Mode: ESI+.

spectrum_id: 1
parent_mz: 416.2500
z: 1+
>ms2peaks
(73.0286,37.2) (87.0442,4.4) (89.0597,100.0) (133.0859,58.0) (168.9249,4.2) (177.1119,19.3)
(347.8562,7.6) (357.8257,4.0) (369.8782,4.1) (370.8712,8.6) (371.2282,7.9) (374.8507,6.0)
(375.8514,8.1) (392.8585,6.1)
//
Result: Ion C17H38NO10+, likely [M+NH4]+ of C17H34O10; structure open. Likely class: Carboxylic acids and derivatives. Retention 284 s.
Fragment ions: 371.2282: C16H35O9+ (loss of CH3NO); 177.1119: C8H17O4+; 133.0859: C6H13O3+; 89.0597: C4H9O2+; 87.0442: C4H7O2+; 73.0286: C3H5O2+
Chance of each structure for C17H34O10 [M+NH4]+: O=COCCOCCOCCOCCOCCOCCOCCOCCO (in silico) 21%; other 79%

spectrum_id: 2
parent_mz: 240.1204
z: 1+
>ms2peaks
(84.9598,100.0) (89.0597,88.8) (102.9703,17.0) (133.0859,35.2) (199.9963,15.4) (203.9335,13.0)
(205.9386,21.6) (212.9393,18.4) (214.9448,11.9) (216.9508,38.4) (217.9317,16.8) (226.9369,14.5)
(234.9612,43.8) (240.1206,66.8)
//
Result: Tentative composition C10H19NNaO4+. This ion alone may not settle the call. Much of the strong signal is not assigned to this ion. Retention 290 s.

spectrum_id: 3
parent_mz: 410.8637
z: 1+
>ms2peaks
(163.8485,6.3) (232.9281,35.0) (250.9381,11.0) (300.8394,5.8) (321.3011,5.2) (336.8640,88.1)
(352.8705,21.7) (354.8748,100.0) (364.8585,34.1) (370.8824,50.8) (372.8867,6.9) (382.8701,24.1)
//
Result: Likely inorganic or metal-containing ion. Retention 288 s.

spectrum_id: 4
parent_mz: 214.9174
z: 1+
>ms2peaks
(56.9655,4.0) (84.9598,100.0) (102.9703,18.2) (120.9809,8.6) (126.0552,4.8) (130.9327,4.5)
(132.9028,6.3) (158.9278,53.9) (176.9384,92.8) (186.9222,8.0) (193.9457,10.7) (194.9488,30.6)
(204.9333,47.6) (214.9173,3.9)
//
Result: Likely inorganic or metal-containing ion. Retention 285 s.

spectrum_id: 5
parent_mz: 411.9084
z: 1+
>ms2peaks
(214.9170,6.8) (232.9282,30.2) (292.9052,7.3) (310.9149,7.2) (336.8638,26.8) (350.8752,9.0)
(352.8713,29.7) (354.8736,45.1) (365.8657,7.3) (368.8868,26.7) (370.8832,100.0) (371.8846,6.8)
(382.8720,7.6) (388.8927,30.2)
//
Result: Likely inorganic or metal-containing ion. Retention 287 s.

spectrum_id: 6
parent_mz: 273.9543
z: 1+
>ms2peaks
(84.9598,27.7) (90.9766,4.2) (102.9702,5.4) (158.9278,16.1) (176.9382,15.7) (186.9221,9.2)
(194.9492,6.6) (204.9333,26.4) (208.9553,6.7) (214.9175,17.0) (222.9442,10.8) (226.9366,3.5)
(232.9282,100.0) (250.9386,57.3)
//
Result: Likely inorganic or metal-containing ion. Retention 286 s.

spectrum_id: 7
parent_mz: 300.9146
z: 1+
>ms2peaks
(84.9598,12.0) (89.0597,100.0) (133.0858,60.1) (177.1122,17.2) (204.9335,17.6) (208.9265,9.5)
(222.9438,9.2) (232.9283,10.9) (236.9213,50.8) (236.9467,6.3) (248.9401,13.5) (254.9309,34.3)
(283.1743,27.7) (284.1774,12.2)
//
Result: Likely inorganic or metal-containing ion. Retention 288 s.

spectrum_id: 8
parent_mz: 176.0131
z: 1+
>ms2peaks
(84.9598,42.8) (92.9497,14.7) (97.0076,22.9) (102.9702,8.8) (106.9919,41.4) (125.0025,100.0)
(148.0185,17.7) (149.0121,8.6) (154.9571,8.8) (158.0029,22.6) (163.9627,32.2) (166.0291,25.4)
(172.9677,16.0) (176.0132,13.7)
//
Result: Reads as calcium adduct ion (CaC6H6N3O+). Retention 285 s.

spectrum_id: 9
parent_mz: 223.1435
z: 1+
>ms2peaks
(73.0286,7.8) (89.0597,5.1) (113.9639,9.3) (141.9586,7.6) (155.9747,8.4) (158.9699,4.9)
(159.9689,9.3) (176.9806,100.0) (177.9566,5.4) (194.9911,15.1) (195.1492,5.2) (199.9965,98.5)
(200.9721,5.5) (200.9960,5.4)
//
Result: Small ions: 89.0597 C4H9O2+, 73.0286 C3H5O2+. No formula scored well. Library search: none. Retention 286 s.

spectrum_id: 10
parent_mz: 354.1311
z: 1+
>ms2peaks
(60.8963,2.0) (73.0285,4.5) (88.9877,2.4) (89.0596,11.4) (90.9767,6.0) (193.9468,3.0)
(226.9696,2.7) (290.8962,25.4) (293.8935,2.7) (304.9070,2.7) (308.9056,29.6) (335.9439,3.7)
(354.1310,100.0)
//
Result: Small ions: 89.0596 C4H9O2+, 73.0285 C3H5O2+. No formula scored well. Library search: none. Retention 285 s.

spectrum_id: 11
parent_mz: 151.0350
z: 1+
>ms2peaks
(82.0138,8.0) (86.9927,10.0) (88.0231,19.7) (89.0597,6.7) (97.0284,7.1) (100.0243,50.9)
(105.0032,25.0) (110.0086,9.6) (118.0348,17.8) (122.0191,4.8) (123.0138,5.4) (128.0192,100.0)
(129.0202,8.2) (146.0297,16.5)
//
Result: Reads as magnesium adduct ion (MgC5H7N2O2+). Retention 290 s.

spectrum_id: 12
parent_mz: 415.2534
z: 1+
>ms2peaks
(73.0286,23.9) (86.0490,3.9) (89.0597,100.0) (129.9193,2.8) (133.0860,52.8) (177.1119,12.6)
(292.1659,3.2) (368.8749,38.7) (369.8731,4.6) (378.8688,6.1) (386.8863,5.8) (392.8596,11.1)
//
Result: [M+H]+ of C18H38O10; best candidate, uncertain: Nonaethylene glycol, OCCOCCOCCOCCOCCOCCOCCOCCOCCO. Likely class: Organooxygen compounds. Retention 287 s.
Fragment ions: 177.1119: C8H17O4+; 133.0860: C6H13O3+; 89.0597: C4H9O2+; 73.0286: C3H5O2+
Chance of each structure for C18H38O10 [M+H]+: Nonaethylene glycol, OCCOCCOCCOCCOCCOCCOCCOCCOCCO 59%; other 41%

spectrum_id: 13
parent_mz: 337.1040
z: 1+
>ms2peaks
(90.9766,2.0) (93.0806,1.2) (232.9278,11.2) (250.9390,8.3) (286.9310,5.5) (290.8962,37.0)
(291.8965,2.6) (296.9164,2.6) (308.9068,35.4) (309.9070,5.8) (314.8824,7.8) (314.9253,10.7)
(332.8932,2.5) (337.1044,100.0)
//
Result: Tentative composition C18H18NaO5+. This ion alone may not settle the call. Retention 288 s.

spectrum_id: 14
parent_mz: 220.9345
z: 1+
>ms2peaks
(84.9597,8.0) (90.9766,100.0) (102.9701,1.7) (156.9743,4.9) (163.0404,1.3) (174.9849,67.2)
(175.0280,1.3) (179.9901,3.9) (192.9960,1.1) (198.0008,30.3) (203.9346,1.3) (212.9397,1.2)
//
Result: Likely inorganic or metal-containing ion. Retention 289 s.

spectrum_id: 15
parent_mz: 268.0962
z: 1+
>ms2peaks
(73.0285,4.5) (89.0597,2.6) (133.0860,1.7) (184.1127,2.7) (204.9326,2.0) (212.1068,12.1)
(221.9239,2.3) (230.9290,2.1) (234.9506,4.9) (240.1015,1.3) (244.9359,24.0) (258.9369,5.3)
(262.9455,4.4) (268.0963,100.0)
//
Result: Ion formula C16H14NO3+; adduct and structure open. Retention 290 s.

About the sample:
Mass spectrometer: Q Exactive
Study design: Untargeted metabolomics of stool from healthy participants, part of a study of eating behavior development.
Method: C18 RP-UHPLC, Q Exactive, positive mode
Run type: standard
Study: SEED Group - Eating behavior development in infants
Tags: Metabolomics
